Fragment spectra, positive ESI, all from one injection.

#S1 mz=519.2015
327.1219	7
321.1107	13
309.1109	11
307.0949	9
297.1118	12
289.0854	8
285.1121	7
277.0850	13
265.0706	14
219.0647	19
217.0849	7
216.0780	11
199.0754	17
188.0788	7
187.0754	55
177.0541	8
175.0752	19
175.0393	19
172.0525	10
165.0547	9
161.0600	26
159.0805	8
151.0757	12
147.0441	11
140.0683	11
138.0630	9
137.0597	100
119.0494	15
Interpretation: Ranked ion formulas (unconfirmed): C30H31O8+, score 0.56. If C30H31O8+: main product ions: 327.1219 C19H19O5+, 321.1107 C20H17O4+, 309.1109 C19H17O4+, 307.0949 C19H15O4+, 297.1118 C18H17O4+, 289.0854 C19H13O3+, 285.1121 C17H17O4+, 277.0850 C18H13O3+, 265.0706 C13H13O6+, 219.0647 C12H11O4+, 217.0849 C13H13O3+, 199.0754 C13H11O2+, 187.0754 C12H11O2+, 177.0541 C10H9O3+, 175.0752 C11H11O2+, 175.0393 C10H7O3+, 165.0547 C9H9O3+, 161.0600 C10H9O2+, 159.0805 C11H11O+, 151.0757 C9H11O2+, 147.0441 C9H7O2+, 119.0494 C8H7O+. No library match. Elutes at 3.1 min.

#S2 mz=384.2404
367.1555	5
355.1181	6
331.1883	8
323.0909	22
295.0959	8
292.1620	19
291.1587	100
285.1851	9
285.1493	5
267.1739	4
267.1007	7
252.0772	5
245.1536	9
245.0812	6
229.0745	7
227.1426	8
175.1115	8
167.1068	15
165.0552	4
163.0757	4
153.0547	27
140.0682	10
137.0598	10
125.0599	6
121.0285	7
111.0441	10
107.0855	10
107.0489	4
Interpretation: By mass alone: 153.0547 C8H9O3+, 125.0599 C7H9O2+, 111.0441 C6H7O2+, 107.0855 C8H11+. No formula scored well. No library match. Elutes at 3.0 min.

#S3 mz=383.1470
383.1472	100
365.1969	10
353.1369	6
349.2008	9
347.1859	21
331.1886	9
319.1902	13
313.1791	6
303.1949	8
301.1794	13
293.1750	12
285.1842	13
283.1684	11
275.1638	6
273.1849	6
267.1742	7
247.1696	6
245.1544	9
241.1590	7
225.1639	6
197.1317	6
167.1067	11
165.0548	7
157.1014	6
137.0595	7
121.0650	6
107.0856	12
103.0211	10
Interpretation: Ion formula probably C20H24NaO6+. A better scan would help confirm this. Elutes at 3.0 min.
Annotated peaks: 107.0856 C8H11+; 121.0650 C8H9O+; 157.1014 C12H13+; 165.0548 C9H9O3+; 167.1067 C10H15O2+; 197.1317 C15H17+; 225.1639 C17H21+; 241.1590 C17H21O+; 245.1544 C16H21O2+; 247.1696 C16H23O2+; 275.1638 C17H23O3+; 353.1369 C19H22NaO5+ (loss of CH2O); 383.1472 C20H24NaO6+ (precursor)

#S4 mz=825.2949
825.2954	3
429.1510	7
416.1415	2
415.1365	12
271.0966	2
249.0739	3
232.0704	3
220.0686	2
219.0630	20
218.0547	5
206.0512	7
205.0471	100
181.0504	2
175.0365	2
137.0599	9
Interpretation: Ion formula probably C40H50NaO17+. Elutes at 2.8 min.
Annotated peaks: 205.0471 C9H10NaO4+; 219.0630 C10H12NaO4+; 429.1510 C21H26NaO8+; 825.2954 C40H50NaO17+ (precursor)

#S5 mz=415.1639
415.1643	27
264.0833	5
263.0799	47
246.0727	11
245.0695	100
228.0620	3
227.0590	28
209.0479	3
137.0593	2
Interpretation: Ranked ion formulas (unconfirmed): C17H27N4O6S+, score 0.18. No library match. Elutes at 2.8 min.

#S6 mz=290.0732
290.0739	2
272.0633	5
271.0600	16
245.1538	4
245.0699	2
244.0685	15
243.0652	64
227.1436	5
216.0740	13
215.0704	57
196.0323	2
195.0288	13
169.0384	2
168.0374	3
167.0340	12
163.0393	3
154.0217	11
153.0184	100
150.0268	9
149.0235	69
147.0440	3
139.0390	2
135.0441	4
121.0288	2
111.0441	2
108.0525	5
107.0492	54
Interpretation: Probably not a sample metabolite as such: calcium adduct ion, CaC10H20NO4S+. Elutes at 2.8 min.

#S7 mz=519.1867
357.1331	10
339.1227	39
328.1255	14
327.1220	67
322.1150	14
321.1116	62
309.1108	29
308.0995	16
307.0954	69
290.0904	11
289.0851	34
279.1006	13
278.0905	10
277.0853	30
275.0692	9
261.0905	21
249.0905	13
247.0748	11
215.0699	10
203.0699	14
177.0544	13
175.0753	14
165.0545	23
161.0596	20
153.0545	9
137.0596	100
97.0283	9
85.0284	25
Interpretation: [M+H]+ of C26H30O11; a weak lead is COc1cc(C2Oc3c(OC)cc(C=CC=O)cc3C2COC2OC(CO)C(O)C(O)C2O)ccc1O or something close to it. Likely class: 2-arylbenzofuran flavonoids. Elutes at 2.7 min.
Annotated peaks: 85.0284 C4H5O2+; 97.0283 C5H5O2+; 153.0545 C8H9O3+; 161.0596 C10H9O2+; 165.0545 C9H9O3+; 175.0753 C11H11O2+; 177.0544 C10H9O3+; 203.0699 C12H11O3+; 215.0699 C13H11O3+; 247.0748 C17H11O2+; 249.0905 C17H13O2+; 261.0905 C18H13O2+; 275.0692 C18H11O3+; 277.0853 C18H13O3+; 279.1006 C18H15O3+; 307.0954 C19H15O4+; 309.1108 C19H17O4+; 321.1116 C20H17O4+; 327.1220 C19H19O5+; 339.1227 C20H19O5+; 357.1331 C20H21O6+
Candidates for C26H30O11 [M+H]+, with the chance of each: COc1cc(C2Oc3c(OC)cc(C=CC=O)cc3C2COC2OC(CO)C(O)C(O)C2O)ccc1O (0.20); something else (0.80)

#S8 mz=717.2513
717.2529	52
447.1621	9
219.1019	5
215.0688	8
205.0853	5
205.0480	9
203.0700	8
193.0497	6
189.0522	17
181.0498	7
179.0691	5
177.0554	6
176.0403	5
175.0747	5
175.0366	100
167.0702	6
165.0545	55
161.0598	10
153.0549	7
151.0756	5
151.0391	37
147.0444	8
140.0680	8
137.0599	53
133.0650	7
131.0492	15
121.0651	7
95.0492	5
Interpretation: C37H42NaO13+; most likely C37H42O13 as [M+Na]+. No structure assigned. This ion alone may not settle the call. Elutes at 2.8 min.
Annotated peaks: 95.0492 C6H7O+; 121.0651 C8H9O+; 131.0492 C9H7O+; 133.0650 C9H9O+; 147.0444 C9H7O2+; 151.0391 C8H7O3+; 151.0756 C9H11O2+; 153.0549 C8H9O3+; 161.0598 C10H9O2+; 165.0545 C9H9O3+; 167.0702 C9H11O3+; 175.0366 C8H8NaO3+; 175.0747 C11H11O2+; 177.0554 C10H9O3+; 181.0498 C9H9O4+; 189.0522 C9H10NaO3+; 193.0497 C10H9O4+; 203.0700 C12H11O3+; 205.0480 C9H10NaO4+; 205.0853 C12H13O3+; 215.0688 C11H12NaO3+; 219.1019 C13H15O3+; 447.1621 C21H28NaO9+; 717.2529 C37H42NaO13+ (precursor)

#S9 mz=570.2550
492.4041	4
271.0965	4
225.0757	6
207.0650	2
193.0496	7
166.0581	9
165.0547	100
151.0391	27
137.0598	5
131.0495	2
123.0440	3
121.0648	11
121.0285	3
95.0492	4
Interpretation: C27H40NO12+; most likely C27H36O12 as [M+NH4]+. No structure assigned. Elutes at 3.0 min.
Annotated peaks: 95.0492 C6H7O+; 121.0648 C8H9O+; 151.0391 C8H7O3+; 165.0547 C9H9O3+; 193.0496 C10H9O4+; 225.0757 C11H13O5+; 271.0965 C16H15O4+
Candidates for C27H36O12 [M+NH4]+, with the chance of each: CC=C1C(OC2CC(CO)C(O)C(O)C2O)OC=C(C(=O)OC)C1CC(=O)OCC(OC)c1ccc(O)cc1 (in silico) (0.09); CC=C1C(OC2CC(CO)C(O)C(O)C2O)OC=C(C(=O)OC)C1CC(=O)OCCc1ccc(OC)c(O)c1 (in silico) (0.04); something else (0.87)

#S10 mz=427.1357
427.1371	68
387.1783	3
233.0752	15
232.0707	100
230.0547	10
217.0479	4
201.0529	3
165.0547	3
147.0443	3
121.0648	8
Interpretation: Ion formula probably C21H24NaO8+. Elutes at 3.0 min.
Annotated peaks: 121.0648 C8H9O+; 232.0707 C11H13NaO4+•; 427.1371 C21H24NaO8+ (precursor)
Candidates for C21H24O8 [M+Na]+, with the chance of each: Nitidanin, COc1cc(C2Oc3cc(C=CCO)cc(OC)c3OC2CO)cc(OC)c1O (0.10); COc1cc(C(=O)C(CO)Oc2c(OC)cc(C=CCO)cc2OC)ccc1O (0.10); something else (0.80)

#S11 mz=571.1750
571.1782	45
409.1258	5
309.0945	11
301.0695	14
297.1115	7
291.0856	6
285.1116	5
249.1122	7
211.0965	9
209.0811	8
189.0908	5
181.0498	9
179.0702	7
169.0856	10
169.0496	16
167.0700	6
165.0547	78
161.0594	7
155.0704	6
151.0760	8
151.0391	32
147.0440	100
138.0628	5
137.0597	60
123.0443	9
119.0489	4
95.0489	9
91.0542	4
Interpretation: Ranked ion formulas (unconfirmed): C36H27O7+, score 0.54; C24H31N2O14+, score 0.13. If right, neutral C36H26O7, [M+H]+. If C36H27O7+: peaks explained: 301.0695 C16H13O6+, 297.1115 C18H17O4+, 291.0856 C15H15O6+, 285.1116 C17H17O4+, 209.0811 C11H13O4+, 189.0908 C12H13O2+, 181.0498 C9H9O4+, 179.0702 C10H11O3+, 169.0856 C9H13O3+, 169.0496 C8H9O4+, 167.0700 C9H11O3+, 165.0547 C9H9O3+, 161.0594 C10H9O2+, 155.0704 C8H11O3+, 151.0760 C9H11O2+, 151.0391 C8H7O3+, 147.0440 C9H7O2+, 123.0443 C7H7O2+, 119.0489 C8H7O+, 95.0489 C6H7O+, 91.0542 C7H7+. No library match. Elutes at 2.8 min.

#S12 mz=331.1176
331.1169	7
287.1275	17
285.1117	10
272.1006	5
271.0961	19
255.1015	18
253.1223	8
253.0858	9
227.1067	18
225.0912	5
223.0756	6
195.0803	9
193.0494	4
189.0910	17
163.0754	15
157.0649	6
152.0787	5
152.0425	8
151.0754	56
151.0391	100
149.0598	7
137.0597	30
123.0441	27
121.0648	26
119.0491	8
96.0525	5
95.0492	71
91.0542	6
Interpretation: C18H19O6+; most likely C18H18O6 as [M+H]+. No structure assigned. Elutes at 3.0 min.
Annotated peaks: 91.0542 C7H7+; 95.0492 C6H7O+; 119.0491 C8H7O+; 121.0648 C8H9O+; 123.0441 C7H7O2+; 149.0598 C9H9O2+; 151.0391 C8H7O3+; 151.0754 C9H11O2+; 157.0649 C11H9O+; 163.0754 C10H11O2+; 189.0910 C12H13O2+; 193.0494 C10H9O4+; 195.0803 C14H11O+; 223.0756 C15H11O2+; 225.0912 C15H13O2+; 227.1067 C15H15O2+; 253.0858 C16H13O3+ (loss of C2H6O3); 253.1223 C17H17O2+ (loss of CH2O4); 255.1015 C16H15O3+ (loss of C2H4O3); 271.0961 C16H15O4+ (loss of C2H4O2); 285.1117 C17H17O4+ (loss of CH2O2); 287.1275 C17H19O4+ (loss of CO2); 331.1169 C18H19O6+ (precursor)

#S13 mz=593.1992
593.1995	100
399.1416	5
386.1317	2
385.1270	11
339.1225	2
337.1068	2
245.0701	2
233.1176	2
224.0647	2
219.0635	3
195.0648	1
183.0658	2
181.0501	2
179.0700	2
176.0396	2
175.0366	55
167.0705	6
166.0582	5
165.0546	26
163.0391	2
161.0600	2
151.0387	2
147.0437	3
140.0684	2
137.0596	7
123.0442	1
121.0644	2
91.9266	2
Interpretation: C30H34NaO11+; most likely C30H34O11 as [M+Na]+. No structure assigned. A better scan would help confirm this. Elutes at 2.7 min.
Annotated peaks: 147.0437 C9H7O2+; 151.0387 C8H7O3+; 165.0546 C9H9O3+; 167.0705 C9H11O3+; 175.0366 C8H8NaO3+; 179.0700 C10H11O3+; 219.0635 C10H12NaO4+; 233.1176 C14H17O3+; 593.1995 C30H34NaO11+ (precursor)

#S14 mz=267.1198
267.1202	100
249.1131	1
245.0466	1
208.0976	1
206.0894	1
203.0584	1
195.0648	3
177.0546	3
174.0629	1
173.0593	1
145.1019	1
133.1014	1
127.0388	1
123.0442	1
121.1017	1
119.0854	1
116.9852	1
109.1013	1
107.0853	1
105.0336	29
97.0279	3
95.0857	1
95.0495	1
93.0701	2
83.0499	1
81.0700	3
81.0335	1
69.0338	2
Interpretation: C12H20NaO5+; most likely C12H20O5 as [M+Na]+. No structure assigned. This ion alone may not settle the call. Elutes at 2.9 min.
Annotated peaks: 69.0338 C4H5O+; 81.0700 C6H9+; 93.0701 C7H9+; 95.0495 C6H7O+; 97.0279 C5H5O2+; 105.0336 C7H5O+; 107.0853 C8H11+; 109.1013 C8H13+; 127.0388 C6H7O3+; 267.1202 C12H20NaO5+ (precursor)

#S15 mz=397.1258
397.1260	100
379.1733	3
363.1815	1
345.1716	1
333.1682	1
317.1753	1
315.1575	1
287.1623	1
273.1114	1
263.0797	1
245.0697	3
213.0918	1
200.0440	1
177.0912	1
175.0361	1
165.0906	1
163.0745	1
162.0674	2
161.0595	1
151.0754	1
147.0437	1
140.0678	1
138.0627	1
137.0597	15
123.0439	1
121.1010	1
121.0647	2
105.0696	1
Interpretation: Ion formula probably C20H22NaO7+. Elutes at 2.7 min.
Annotated peaks: 105.0696 C8H9+; 121.0647 C8H9O+; 121.1010 C9H13+; 123.0439 C7H7O2+; 147.0437 C9H7O2+; 151.0754 C9H11O2+; 161.0595 C10H9O2+; 162.0674 C10H10O2+•; 163.0745 C10H11O2+; 165.0906 C10H13O2+; 175.0361 C8H8NaO3+; 177.0912 C11H13O2+; 213.0918 C14H13O2+; 273.1114 C16H17O4+; 397.1260 C20H22NaO7+ (precursor)
Candidates for C20H22O7 [M+Na]+, with the chance of each: Nortrachelogenin, COc1cc(CC2COC(=O)C2(O)Cc2ccc(O)c(OC)c2)ccc1O (0.35); isohydroxymatairesinol, COc1cc(CC2C(=O)OC(c3ccc(O)c(OC)c3)C2CO)ccc1O (0.08); COc1ccc(CC2COc3c(OC)c(O)c(C)c(OC)c3C2=O)c(O)c1 (0.07); something else (0.50)

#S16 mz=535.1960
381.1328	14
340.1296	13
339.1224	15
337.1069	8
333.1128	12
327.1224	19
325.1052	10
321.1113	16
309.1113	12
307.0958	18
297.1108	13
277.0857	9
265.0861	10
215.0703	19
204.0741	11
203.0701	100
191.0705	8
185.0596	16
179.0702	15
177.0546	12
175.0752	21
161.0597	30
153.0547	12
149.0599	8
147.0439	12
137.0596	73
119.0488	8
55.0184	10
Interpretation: Ion formula probably C30H31O9+. Elutes at 2.8 min.
Annotated peaks: 55.0184 C3H3O+; 119.0488 C8H7O+; 147.0439 C9H7O2+; 149.0599 C9H9O2+; 153.0547 C8H9O3+; 161.0597 C10H9O2+; 175.0752 C11H11O2+; 177.0546 C10H9O3+; 179.0702 C10H11O3+; 185.0596 C12H9O2+; 191.0705 C11H11O3+; 203.0701 C12H11O3+; 215.0703 C13H11O3+; 265.0861 C17H13O3+; 277.0857 C18H13O3+; 297.1108 C18H17O4+; 307.0958 C19H15O4+; 309.1113 C19H17O4+; 321.1113 C20H17O4+; 325.1052 C19H17O5+; 327.1224 C19H19O5+; 333.1128 C21H17O4+; 337.1069 C20H17O5+; 339.1224 C20H19O5+; 340.1296 C20H20O5+•; 381.1328 C22H21O6+
Candidates for C30H30O9 [M+H]+, with the chance of each: COc1cc(C2Oc3c(OC)cc(C4Oc5c(OC)cc(C=CC=O)cc5C4CO)cc3C2CO)ccc1O (0.20); something else (0.80)

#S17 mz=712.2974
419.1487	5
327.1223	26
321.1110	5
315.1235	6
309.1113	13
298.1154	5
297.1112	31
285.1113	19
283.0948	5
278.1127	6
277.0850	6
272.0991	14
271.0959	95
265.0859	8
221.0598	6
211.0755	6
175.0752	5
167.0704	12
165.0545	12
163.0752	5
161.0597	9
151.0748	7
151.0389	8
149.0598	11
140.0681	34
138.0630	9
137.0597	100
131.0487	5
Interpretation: C37H46NO13+; most likely C37H42O13 as [M+NH4]+. No structure assigned. Elutes at 2.8 min.
Annotated peaks: 131.0487 C9H7O+; 149.0598 C9H9O2+; 151.0389 C8H7O3+; 151.0748 C9H11O2+; 161.0597 C10H9O2+; 163.0752 C10H11O2+; 165.0545 C9H9O3+; 167.0704 C9H11O3+; 175.0752 C11H11O2+; 211.0755 C14H11O2+; 221.0598 C15H9O2+; 265.0859 C17H13O3+; 271.0959 C16H15O4+; 277.0850 C18H13O3+; 285.1113 C17H17O4+; 297.1112 C18H17O4+; 309.1113 C19H17O4+; 315.1235 C18H19O5+; 321.1110 C20H17O4+; 327.1223 C19H19O5+; 419.1487 C25H23O6+

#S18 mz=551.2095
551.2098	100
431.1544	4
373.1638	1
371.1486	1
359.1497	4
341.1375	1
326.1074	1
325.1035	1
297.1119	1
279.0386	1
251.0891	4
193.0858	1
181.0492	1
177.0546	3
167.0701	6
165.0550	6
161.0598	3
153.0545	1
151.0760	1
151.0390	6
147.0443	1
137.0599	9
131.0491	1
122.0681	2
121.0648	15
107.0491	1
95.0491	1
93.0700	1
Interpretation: Ion formula probably C25H36NaO12+. This spectrum alone may not be enough to confirm it. Elutes at 2.9 min.
Annotated peaks: 93.0700 C7H9+; 95.0491 C6H7O+; 107.0491 C7H7O+; 121.0648 C8H9O+; 131.0491 C9H7O+; 147.0443 C9H7O2+; 151.0390 C8H7O3+; 151.0760 C9H11O2+; 153.0545 C8H9O3+; 161.0598 C10H9O2+; 165.0550 C9H9O3+; 167.0701 C9H11O3+; 177.0546 C10H9O3+; 181.0492 C9H9O4+; 193.0858 C11H13O3+; 251.0891 C11H16NaO5+; 297.1119 C18H17O4+; 325.1035 C17H18NaO5+; 341.1375 C18H22NaO5+; 359.1497 C20H23O6+; 551.2098 C25H36NaO12+ (precursor)

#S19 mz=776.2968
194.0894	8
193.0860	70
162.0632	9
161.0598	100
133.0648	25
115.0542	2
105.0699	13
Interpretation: Ion formula probably C34H50NO19+. Elutes at 2.9 min.
Annotated peaks: 105.0699 C8H9+; 133.0648 C9H9O+; 161.0598 C10H9O2+; 193.0860 C11H13O3+

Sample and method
Sample origin: Mus musculus
Instrument: Q Exactive
Preparation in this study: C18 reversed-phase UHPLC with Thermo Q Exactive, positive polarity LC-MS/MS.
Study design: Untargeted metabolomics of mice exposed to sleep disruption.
Strain: C57BL/6N
Treatment: sleep disruption (group not specified)
Method: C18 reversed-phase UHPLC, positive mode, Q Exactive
Title: ONR MouseStudy
Tags: Sleep disruption
